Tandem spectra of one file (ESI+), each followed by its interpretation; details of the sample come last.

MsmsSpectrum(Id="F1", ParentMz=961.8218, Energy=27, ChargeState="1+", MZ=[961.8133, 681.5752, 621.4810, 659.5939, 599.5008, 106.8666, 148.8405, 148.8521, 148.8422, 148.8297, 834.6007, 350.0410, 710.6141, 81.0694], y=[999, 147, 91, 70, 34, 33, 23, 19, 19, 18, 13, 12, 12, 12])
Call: Ion formula probably C61H110NaO6+. Retention time: 15.5 min.
Peak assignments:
  m/z 961.8133 precursor
  m/z 621.4810 C39H66NaO4+
  m/z 81.0694 C6H9+

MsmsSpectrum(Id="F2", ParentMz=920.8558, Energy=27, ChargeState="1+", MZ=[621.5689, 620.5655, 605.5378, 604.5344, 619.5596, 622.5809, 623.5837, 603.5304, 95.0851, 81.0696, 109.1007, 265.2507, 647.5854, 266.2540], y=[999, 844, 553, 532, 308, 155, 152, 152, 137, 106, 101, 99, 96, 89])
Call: Ion formula C58H112NO6+; adduct and structure open. Class: Glycerolipids. What was isolated is the M+2 isotope of that ion. Retention time: 15.5 min.

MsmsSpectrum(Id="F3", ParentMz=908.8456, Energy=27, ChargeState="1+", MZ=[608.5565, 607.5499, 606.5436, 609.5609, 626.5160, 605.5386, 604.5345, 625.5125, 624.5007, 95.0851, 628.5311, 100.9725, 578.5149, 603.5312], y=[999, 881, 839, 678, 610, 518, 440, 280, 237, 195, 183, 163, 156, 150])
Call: Ion formula probably C57H112NO6+. What was isolated is the M+2 isotope of that ion. The spectrum may be mixed. Retention time: 15.5 min.

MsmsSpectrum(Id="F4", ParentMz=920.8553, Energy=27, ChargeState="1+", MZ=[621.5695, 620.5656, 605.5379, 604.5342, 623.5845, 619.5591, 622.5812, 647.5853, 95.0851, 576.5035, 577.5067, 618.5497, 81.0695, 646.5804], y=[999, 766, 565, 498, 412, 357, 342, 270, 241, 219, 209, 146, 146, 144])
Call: Ion formula C58H112NO6+; adduct and structure open. Class: Glycerolipids. What was isolated is the M+2 isotope of that ion. Retention time: 15.7 min.

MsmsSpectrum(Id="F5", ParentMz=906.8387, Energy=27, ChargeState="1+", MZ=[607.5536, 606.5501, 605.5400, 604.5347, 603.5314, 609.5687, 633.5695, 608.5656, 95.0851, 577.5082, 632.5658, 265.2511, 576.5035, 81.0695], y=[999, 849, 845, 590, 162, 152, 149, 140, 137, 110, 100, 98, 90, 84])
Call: Ion formula probably C57H110NO6+. What was isolated is the M+2 isotope of that ion. Retention time: 15.5 min.

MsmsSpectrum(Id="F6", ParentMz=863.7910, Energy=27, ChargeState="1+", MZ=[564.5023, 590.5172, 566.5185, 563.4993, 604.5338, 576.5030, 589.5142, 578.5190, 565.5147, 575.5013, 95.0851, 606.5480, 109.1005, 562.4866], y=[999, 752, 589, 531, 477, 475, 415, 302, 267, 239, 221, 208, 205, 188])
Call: Ion formula C54H104NO6+; adduct and structure open. What was isolated is the M+1 isotope of that ion. Retention time: 15.5 min.

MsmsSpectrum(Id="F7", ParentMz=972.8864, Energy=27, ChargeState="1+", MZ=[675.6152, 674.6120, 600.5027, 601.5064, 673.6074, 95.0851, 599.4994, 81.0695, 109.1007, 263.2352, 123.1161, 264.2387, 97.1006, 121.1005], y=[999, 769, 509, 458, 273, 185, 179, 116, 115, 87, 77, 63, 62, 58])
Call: Ion formula C62H118NO6+; adduct and structure open. Class: Glycerolipids. This scan alone may not settle the call. Retention time: 15.6 min.
Peak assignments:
  m/z 673.6074 C44H81O4+
  m/z 263.2352 C18H31O+
  m/z 123.1161 C9H15+
  m/z 121.1005 C9H13+
  m/z 109.1007 C8H13+
  m/z 97.1006 C7H13+
  m/z 95.0851 C7H11+
  m/z 81.0695 C6H9+

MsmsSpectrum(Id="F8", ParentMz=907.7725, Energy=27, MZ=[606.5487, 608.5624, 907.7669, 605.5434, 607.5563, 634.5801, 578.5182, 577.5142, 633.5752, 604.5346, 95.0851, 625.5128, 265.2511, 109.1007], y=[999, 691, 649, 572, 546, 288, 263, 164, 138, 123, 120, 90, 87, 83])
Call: C57H104NaO6+; most likely C57H104O6 as [M+Na]+. No structure assigned. This scan alone may not settle the call. The spectrum may be mixed. Retention time: 15.6 min.
Peak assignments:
  m/z 907.7669 precursor
  m/z 607.5563 C37H76NaO4+
  m/z 109.1007 C8H13+
  m/z 95.0851 C7H11+

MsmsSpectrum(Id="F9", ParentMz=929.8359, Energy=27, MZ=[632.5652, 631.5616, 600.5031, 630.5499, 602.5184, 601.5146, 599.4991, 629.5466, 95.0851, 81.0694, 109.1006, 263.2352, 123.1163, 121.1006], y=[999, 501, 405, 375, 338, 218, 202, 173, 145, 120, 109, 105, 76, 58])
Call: Low-mass fragments fit 123.1163 C9H15+, 121.1006 C9H13+, 109.1006 C8H13+, 95.0851 C7H11+, 81.0694 C6H9+. Retention time: 15.6 min.

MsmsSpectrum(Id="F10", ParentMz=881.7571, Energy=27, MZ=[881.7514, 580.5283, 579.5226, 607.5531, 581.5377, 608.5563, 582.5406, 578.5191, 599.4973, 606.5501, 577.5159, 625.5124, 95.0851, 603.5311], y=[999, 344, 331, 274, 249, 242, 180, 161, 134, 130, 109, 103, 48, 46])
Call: Ion formula C55H102NaO6+; adduct and structure open. This scan alone may not settle the call. The spectrum may be mixed. Retention time: 15.5 min.

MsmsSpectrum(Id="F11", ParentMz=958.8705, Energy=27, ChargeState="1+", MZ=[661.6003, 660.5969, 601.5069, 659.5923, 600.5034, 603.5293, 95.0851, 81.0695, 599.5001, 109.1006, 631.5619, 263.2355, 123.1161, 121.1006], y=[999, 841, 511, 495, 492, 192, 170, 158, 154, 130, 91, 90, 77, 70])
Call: Ion formula C61H116NO6+; adduct and structure open. Class: Glycerolipids. This scan alone may not settle the call. Retention time: 15.6 min.
Peak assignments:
  m/z 659.5923 C43H79O4+
  m/z 631.5619 C41H75O4+
  m/z 603.5293 C39H71O4+
  m/z 263.2355 C18H31O+
  m/z 123.1161 C9H15+
  m/z 121.1006 C9H13+
  m/z 109.1006 C8H13+
  m/z 95.0851 C7H11+
  m/z 81.0695 C6H9+

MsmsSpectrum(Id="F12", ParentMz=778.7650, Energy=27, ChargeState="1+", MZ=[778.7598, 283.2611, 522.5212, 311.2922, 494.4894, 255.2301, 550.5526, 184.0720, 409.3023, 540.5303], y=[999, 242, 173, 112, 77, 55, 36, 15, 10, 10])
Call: Ion formula probably C50H100NO4+. Retention time: 15.6 min.
Peak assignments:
  m/z 778.7598 precursor
  m/z 550.5526 C36H72NO2+
  m/z 540.5303 C34H70NO3+
  m/z 522.5212 C34H68NO2+
  m/z 494.4894 C32H64NO2+
  m/z 311.2922 C20H39O2+
  m/z 283.2611 C18H35O2+
  m/z 255.2301 C16H31O2+

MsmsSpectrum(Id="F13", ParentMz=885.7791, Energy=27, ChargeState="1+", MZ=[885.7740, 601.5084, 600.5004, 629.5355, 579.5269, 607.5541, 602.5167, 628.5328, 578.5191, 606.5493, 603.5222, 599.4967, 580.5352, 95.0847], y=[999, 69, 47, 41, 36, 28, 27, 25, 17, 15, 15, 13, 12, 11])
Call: Ion formula probably C55H104NaO6+. Retention time: 15.6 min.

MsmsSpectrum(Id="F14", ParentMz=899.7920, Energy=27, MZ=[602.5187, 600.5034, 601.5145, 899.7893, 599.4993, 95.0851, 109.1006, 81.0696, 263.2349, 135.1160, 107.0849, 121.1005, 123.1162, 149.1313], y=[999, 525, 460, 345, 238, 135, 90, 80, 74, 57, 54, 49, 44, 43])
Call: Ion formula probably C57H104NO6+. Retention time: 15.6 min.

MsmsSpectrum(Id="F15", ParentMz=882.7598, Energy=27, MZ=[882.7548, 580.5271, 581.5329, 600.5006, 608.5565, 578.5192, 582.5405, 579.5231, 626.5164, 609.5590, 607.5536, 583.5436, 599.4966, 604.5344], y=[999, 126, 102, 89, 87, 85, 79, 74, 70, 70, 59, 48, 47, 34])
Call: Ion formula probably C55H102NaO6+. What was isolated is the M+1 isotope of that ion. Retention time: 15.5 min.

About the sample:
Organism or sample type: Helicoverpa armigera
MS platform: Thermo Fusion Tribrid Orbitrap
Study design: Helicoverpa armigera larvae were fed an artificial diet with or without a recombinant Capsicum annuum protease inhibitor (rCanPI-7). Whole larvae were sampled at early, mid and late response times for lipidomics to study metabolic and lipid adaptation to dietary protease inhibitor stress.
Method: positive mode
Time: early response (0.5-6 h)
Medium: artificial diet
Treatment: artificial diet (control)
Material: whole larvae
Dataset: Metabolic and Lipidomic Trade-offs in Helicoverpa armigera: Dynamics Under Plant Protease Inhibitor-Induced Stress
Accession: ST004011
